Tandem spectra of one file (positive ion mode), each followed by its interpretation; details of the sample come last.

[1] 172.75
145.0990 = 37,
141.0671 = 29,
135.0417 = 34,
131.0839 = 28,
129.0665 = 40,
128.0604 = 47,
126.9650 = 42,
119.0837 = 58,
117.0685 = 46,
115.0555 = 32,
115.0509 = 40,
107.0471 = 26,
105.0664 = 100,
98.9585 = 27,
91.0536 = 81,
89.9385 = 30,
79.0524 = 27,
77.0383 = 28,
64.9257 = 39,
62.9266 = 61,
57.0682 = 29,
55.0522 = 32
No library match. No confident formula. It comes off at 30.1 min.

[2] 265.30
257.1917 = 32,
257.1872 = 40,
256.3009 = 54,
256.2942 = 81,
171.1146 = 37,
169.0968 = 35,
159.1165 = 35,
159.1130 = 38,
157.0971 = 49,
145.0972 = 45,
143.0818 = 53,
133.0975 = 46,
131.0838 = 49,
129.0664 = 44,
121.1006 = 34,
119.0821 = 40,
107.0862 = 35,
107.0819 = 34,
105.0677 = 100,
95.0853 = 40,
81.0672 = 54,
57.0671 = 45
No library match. No confident formula. It comes off at 30.0 min.

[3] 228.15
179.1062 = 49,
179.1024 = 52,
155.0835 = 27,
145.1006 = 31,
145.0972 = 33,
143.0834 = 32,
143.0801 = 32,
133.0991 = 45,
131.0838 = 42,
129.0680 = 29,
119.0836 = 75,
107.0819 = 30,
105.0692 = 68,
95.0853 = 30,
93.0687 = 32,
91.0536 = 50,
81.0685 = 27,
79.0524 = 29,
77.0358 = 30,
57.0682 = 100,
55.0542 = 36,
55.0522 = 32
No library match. No confident formula. Low-mass fragments fit 107.0819 C3H11N2O2+, 95.0853 C7H11+, 55.0542 C4H7+. It comes off at 30.0 min.

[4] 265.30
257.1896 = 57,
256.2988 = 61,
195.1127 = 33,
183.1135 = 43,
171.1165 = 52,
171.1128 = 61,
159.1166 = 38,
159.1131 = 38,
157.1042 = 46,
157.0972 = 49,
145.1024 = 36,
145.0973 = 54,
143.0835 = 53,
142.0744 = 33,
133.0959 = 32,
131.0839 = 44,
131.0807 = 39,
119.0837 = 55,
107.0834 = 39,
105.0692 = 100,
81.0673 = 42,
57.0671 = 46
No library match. No confident formula. It comes off at 30.1 min.

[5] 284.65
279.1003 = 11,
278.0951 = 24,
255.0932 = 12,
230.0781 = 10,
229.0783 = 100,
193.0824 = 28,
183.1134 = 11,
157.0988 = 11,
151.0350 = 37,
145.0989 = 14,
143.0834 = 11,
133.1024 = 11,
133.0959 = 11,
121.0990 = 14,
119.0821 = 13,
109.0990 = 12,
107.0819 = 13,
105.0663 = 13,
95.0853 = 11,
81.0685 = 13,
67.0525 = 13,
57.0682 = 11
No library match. No confident formula. It comes off at 30.0 min.

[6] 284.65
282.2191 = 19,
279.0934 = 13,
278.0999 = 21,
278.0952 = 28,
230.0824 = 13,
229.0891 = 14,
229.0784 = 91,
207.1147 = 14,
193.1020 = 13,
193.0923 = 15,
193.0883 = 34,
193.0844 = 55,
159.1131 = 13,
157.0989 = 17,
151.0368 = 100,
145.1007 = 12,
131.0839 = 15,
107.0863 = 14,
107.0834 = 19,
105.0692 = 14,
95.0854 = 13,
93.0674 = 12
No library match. No confident formula. It comes off at 30.1 min.

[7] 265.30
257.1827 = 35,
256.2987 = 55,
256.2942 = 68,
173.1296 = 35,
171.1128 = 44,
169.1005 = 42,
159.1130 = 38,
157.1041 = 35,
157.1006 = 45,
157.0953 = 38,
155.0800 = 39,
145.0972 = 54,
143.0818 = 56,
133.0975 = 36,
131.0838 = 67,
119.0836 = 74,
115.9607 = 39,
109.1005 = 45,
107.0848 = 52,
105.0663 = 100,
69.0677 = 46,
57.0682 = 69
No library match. No confident formula. It comes off at 30.0 min.

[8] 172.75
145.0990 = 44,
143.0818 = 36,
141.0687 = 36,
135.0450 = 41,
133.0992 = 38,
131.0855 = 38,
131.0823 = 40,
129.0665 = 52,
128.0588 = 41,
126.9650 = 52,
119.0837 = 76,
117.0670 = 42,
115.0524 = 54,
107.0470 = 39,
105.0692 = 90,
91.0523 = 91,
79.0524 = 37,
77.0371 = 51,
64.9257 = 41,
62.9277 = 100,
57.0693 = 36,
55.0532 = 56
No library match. No confident formula. It comes off at 30.1 min.

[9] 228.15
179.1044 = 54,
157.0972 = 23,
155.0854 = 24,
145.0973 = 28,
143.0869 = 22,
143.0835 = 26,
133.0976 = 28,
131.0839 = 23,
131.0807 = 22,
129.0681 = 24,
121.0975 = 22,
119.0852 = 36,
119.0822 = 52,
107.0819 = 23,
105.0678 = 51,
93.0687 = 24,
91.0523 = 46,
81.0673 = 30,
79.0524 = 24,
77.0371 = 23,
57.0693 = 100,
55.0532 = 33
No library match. No confident formula. Low-mass fragments fit 155.0854 C12H11+, 121.0975 C4H13N2O2+, 119.0852 C9H11+, 107.0819 C3H11N2O2+. It comes off at 30.1 min.

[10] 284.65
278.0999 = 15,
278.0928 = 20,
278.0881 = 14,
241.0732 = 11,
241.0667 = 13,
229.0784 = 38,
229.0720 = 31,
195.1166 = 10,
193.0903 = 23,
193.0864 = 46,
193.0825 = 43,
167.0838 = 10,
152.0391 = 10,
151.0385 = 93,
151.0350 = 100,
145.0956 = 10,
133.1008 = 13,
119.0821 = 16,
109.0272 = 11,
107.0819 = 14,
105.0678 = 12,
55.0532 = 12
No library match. No confident formula. It comes off at 30.1 min.

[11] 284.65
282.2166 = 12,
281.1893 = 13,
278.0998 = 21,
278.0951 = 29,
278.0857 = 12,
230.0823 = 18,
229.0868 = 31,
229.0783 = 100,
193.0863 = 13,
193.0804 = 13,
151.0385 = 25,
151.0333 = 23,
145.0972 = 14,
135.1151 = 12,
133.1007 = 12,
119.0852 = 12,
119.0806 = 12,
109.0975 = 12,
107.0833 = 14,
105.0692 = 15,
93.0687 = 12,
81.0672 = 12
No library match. No confident formula. It comes off at 30.0 min.

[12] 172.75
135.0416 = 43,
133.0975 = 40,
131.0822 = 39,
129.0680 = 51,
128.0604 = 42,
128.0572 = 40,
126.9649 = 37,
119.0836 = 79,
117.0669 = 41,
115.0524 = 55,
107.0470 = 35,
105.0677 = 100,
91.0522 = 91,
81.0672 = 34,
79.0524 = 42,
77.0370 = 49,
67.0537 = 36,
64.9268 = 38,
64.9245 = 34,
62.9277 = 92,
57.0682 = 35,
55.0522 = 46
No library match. No confident formula. It comes off at 30.0 min.

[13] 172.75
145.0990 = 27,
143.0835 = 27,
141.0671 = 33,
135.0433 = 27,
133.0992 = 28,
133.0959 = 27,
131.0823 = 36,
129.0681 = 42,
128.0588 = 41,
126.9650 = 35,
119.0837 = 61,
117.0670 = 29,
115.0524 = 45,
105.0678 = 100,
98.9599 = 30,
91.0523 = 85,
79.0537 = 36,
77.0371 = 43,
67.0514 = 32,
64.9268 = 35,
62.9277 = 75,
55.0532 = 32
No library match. No confident formula. It comes off at 30.1 min.

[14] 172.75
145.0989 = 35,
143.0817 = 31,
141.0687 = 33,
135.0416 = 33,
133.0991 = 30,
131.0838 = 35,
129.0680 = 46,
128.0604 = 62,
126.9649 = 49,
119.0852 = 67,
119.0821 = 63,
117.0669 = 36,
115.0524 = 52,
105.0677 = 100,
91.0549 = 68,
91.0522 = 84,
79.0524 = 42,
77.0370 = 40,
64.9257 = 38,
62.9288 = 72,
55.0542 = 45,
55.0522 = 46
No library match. No confident formula. It comes off at 30.1 min.

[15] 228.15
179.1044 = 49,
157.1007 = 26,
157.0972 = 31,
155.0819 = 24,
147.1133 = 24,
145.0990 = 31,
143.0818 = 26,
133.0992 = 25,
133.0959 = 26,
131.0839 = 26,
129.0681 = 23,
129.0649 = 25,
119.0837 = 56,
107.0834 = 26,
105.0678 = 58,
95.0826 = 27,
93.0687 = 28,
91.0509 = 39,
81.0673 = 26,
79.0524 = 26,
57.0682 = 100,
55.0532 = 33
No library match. No confident formula. It comes off at 30.1 min.

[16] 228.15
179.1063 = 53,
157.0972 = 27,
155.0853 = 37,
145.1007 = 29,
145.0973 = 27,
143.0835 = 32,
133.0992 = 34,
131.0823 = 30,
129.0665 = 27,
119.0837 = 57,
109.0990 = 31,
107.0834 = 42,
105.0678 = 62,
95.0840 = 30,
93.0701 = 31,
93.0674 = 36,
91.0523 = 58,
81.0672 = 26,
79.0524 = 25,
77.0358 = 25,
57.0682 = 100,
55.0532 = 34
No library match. No confident formula. Low-mass fragments fit 155.0853 C12H11+, 93.0701 C7H9+. It comes off at 30.1 min.

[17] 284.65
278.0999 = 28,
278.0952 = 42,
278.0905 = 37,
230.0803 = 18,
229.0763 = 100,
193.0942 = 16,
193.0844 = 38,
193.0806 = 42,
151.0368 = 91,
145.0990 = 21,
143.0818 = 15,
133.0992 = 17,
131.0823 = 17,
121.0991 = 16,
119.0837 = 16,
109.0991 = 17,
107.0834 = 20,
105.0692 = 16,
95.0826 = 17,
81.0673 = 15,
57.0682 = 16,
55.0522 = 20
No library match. No confident formula. It comes off at 30.1 min.

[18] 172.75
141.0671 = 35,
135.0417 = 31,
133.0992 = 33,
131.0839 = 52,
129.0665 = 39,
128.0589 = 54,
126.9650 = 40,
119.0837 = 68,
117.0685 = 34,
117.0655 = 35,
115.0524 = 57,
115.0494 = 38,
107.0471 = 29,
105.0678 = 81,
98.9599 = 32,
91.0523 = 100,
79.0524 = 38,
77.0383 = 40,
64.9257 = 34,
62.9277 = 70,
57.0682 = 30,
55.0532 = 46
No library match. No confident formula. It comes off at 30.1 min.

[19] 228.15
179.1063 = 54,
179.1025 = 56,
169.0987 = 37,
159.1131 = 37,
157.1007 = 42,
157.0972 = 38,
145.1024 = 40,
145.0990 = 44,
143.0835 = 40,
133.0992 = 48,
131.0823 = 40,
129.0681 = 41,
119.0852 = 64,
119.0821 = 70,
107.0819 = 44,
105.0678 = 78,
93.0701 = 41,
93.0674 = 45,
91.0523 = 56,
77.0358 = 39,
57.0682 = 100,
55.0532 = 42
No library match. No confident formula. Low-mass fragments fit 119.0852 C9H11+, 107.0819 C3H11N2O2+, 93.0701 C7H9+. It comes off at 30.1 min.

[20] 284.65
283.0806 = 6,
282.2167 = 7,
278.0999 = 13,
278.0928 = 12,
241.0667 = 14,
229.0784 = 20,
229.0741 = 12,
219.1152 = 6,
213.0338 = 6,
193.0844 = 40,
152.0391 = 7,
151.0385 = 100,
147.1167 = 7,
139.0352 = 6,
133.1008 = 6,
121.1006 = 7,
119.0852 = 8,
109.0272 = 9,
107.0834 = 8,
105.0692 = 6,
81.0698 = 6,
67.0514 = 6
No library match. No confident formula. Low-mass fragments fit 81.0698 C6H9+. It comes off at 30.1 min.

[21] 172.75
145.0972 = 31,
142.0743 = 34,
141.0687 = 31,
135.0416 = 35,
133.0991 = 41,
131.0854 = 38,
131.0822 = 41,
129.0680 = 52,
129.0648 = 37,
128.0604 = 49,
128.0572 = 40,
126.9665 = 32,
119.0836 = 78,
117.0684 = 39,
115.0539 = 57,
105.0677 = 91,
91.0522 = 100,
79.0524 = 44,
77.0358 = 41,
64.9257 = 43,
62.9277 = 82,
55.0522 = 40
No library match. No confident formula. It comes off at 30.0 min.

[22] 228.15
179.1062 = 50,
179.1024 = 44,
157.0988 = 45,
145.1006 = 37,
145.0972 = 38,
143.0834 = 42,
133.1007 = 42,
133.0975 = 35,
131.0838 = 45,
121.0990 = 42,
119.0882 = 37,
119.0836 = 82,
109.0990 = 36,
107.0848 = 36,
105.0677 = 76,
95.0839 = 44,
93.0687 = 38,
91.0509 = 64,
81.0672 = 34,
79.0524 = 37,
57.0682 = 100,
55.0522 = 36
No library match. No confident formula. It comes off at 30.0 min.

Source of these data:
Organism listed for the study: Water
Study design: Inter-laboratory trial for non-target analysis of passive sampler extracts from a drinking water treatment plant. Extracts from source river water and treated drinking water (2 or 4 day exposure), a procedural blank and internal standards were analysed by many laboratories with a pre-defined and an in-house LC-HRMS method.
Method: in-house method, reversed-phase LC-HRMS
Material: river water passive sampler extract
